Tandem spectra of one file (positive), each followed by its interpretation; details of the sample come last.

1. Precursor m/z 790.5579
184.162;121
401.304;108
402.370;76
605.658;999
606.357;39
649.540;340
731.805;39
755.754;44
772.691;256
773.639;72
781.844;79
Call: Best ion formula, uncertain: C42H81NO10P+. Much of the strong signal is not assigned to this ion. RT = 42.4 min

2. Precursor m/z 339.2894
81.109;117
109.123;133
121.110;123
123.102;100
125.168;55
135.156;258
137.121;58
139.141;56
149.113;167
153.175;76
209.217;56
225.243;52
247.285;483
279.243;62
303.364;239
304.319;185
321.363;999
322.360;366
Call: The ion is C21H39O3+. This scan alone may not settle the call. Much of the strong signal is not assigned to this ion. RT = 41.9 min

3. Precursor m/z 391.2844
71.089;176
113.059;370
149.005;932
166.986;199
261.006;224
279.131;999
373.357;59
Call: Best ion formula, uncertain: C24H39O4+. Much of the strong signal is not assigned to this ion. RT = 42.0 min

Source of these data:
Source: Mus musculus; MERS coronavirus
Acquired on: LTQ Orbitrap Velos
Treatment: icMERS-CoV MA1 infection, 5x10^6 pfu
Method: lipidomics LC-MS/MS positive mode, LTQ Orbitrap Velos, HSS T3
Material: lung
Dose: 5x10^6 pfu
Time: day 7
Strain: C57BL/6J-hDPP4
Dataset: Mouse lung lipidome response to an icMERS coronavirus MM001
Accession: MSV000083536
